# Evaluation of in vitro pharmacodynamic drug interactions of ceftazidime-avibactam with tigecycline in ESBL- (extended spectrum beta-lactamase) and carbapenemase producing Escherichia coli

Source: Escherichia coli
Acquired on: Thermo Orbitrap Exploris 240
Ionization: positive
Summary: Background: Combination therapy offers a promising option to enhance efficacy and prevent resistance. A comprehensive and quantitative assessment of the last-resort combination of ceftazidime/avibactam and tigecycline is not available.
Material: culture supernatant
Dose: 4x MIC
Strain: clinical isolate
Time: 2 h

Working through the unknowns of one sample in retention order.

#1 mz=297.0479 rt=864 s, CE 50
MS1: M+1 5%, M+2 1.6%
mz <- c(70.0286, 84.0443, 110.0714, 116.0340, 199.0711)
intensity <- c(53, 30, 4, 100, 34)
Best ion formula, uncertain: C8H14N2O8P+.
Possible structures for C8H13N2O8P [M+H]+ (probability): 0.16 O=C1CCC(C(=O)NC(COP(=O)(O)O)C(=O)O)N1 (in silico); 0.84 not listed
Peak assignments: 199.0711 C8H11N2O4+ loss of H3PO4; 116.0340 C4H6NO3+; 84.0443 C4H6NO+; 70.0286 C3H4NO+

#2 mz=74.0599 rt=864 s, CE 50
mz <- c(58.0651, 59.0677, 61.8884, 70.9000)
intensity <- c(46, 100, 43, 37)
Ion formula C3H8NO+; adduct and structure open. This scan alone may not settle the call. Some main peaks are unassigned, so the spectrum may be mixed.

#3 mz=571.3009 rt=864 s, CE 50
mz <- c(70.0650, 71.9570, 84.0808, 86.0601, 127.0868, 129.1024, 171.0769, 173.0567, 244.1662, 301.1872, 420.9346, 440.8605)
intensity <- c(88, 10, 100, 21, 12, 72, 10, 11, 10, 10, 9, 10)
By mass alone: 129.1024 C6H13N2O+, 127.0868 C6H11N2O+, 86.0601 C4H8NO+, 84.0808 C5H10N+, 70.0650 C4H8N+. Formula: undetermined. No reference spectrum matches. The spectrum may be mixed.

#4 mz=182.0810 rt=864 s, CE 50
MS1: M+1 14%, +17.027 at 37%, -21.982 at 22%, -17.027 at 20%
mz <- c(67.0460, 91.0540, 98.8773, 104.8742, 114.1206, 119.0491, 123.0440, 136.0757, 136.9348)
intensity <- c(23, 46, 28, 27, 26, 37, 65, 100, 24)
[M+H]+ of C9H11NO3; best candidate, uncertain: Tyrosine, NC(Cc1ccc(O)cc1)C(=O)O.
Possible structures for C9H11NO3 [M+H]+ (probability): 0.52 Tyrosine, NC(Cc1ccc(O)cc1)C(=O)O; 0.03 3-Hydroxyphenylalanine, NC(Cc1cccc(O)c1)C(=O)O; 0.45 not listed
Peak assignments: 136.0757 C8H10NO+ loss of CH2O2; 123.0440 C7H7O2+ loss of C2H5NO; 119.0491 C8H7O+ loss of CH5NO2; 91.0540 C7H7+ loss of C2H5NO3

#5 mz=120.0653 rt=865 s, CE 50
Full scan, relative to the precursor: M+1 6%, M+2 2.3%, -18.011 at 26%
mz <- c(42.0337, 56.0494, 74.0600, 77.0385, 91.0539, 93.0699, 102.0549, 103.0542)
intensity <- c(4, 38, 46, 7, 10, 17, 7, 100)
Ion formula C4H10NO3+; adduct and structure open.

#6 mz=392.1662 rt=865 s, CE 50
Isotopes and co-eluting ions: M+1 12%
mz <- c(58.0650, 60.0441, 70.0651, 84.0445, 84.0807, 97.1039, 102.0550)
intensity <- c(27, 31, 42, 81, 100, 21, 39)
Best ion formula, uncertain: C15H26N3O9+.
Peak assignments: 102.0550 C4H8NO2+; 84.0807 C5H10N+; 84.0445 C4H6NO+; 70.0651 C4H8N+; 60.0441 C2H6NO+; 58.0650 C3H8N+

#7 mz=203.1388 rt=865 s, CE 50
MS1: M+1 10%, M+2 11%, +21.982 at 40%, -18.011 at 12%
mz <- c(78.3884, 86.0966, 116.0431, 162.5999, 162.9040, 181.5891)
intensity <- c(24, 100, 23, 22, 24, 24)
Ion formula C9H19N2O3+; adduct and structure open. Some main peaks are unassigned, so the spectrum may be mixed.

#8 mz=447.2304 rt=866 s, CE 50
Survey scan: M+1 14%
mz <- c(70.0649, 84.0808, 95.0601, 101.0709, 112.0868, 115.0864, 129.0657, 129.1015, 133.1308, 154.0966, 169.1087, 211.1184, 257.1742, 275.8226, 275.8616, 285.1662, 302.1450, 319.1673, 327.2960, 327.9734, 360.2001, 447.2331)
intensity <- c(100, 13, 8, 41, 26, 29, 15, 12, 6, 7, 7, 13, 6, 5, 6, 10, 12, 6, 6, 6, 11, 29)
C16H31N8O7+; most likely C16H30N8O7 as [M+H]+. No structure assigned. Class: Polypeptides.
Peak assignments: 447.2331 precursor; 302.1450 C11H20N5O5+; 169.1087 C7H13N4O+; 154.0966 C7H12N3O+; 129.1015 C6H13N2O+; 129.0657 C5H9N2O2+; 115.0864 C5H11N2O+; 112.0868 C5H10N3+; 101.0709 C4H9N2O+; 95.0601 C5H7N2+; 84.0808 C5H10N+; 70.0649 C4H8N+

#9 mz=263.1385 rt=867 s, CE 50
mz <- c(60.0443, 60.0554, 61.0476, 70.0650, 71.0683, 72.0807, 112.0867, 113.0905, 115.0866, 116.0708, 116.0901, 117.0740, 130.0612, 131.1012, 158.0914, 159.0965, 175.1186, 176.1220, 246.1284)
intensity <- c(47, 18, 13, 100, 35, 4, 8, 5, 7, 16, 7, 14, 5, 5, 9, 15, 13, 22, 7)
C14H19N2O3+; most likely C14H18N2O3 as [M+H]+. No structure assigned. This scan alone may not settle the call. The spectrum may be mixed.
Possible structures for C14H18N2O3 [M+H]+ (probability): 0.29 Prolylyphenylalanine, O=C(O)C(Cc1ccccc1)NC(=O)C1CCCN1; 0.71 not listed
Peak assignments: 116.0708 C5H10NO2+; 115.0866 C5H11N2O+; 72.0807 C4H10N+; 70.0650 C4H8N+; 60.0443 C2H6NO+

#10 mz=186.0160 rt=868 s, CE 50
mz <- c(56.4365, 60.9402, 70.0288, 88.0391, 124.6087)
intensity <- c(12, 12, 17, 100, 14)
[M+H]+ of C3H8NO6P; best candidate, uncertain: O-phosphoserine, NC(COP(=O)(O)O)C(=O)O.
Possible structures for C3H8NO6P [M+H]+ (probability): 0.68 O-phosphoserine, NC(COP(=O)(O)O)C(=O)O; 0.32 not listed
Peak assignments: 88.0391 C3H6NO2+ loss of H3PO4; 70.0288 C3H4NO+

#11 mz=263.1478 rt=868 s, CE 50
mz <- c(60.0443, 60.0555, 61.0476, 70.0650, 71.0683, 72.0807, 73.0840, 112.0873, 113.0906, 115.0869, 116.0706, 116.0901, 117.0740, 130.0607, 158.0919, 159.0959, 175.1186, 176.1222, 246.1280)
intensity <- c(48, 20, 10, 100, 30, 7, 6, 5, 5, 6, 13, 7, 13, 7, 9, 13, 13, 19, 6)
By mass alone: 158.0919 C6H12N3O2+, 116.0706 C5H10NO2+, 115.0869 C5H11N2O+, 72.0807 C4H10N+, 70.0650 C4H8N+, 60.0443 C2H6NO+. Formula: undetermined. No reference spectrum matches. The spectrum may be mixed.

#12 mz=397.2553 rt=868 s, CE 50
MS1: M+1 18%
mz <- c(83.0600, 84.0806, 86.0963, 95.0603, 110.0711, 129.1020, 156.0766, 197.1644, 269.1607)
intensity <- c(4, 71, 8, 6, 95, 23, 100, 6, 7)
[M+H]+ of C18H32N6O4; a weak lead is CC(C)CC(NC(=O)C(Cc1cnc[nH]1)NC(=O)C(N)CCCCN)C(=O)O or something close to it. Class: Polypeptides.
Peak assignments: 269.1607 C12H21N4O3+; 197.1644 C11H21N2O+; 156.0766 C6H10N3O2+; 129.1020 C6H13N2O+; 110.0711 C5H8N3+; 95.0603 C5H7N2+; 86.0963 C5H12N+; 84.0806 C5H10N+; 83.0600 C4H7N2+

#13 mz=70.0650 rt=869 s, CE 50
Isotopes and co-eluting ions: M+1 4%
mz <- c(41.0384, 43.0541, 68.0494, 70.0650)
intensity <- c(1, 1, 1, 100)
Ion formula C4H8N+; adduct and structure open. Possibly formed in the source.
Peak assignments: 70.0650 precursor; 43.0541 C3H7+ loss of HCN; 41.0384 C3H5+ loss of CH3N

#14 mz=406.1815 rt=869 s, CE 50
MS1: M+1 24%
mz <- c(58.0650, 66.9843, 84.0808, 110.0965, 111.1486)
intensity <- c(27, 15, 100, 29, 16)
Ranked ion formulas (unconfirmed): C16H28N3O9+ 0.76. Under C16H28N3O9+: fragments: 110.0965 C7H12N+, 84.0808 C5H10N+, 58.0650 C3H8N+. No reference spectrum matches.

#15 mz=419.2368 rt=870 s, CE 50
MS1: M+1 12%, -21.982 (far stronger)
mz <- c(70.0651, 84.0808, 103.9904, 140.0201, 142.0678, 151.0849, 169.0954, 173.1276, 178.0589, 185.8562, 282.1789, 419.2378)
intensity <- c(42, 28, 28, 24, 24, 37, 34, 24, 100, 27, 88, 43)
C18H32N6NaO4+; most likely C18H32N6O4 as [M+Na]+. No structure assigned.
Possible structures for C18H32N6O4 [M+Na]+ (probability): 0.07 CCC(C)C(NC(=O)C(N)CCCCN)C(=O)NC(Cc1cnc[nH]1)C(=O)O; 0.04 CC(C)CC(N)C(=O)NC(CCCCN)C(=O)NC(Cc1cnc[nH]1)C(=O)O; 0.03 CC(C)CC(NC(=O)C(N)CCCCN)C(=O)NC(Cc1cnc[nH]1)C(=O)O; 0.86 not listed
Peak assignments: 419.2378 precursor; 282.1789 C12H25N3NaO3+; 178.0589 C6H9N3NaO2+; 173.1276 C8H17N2O2+; 169.0954 C6H14N2NaO2+; 84.0808 C5H10N+; 70.0651 C4H8N+
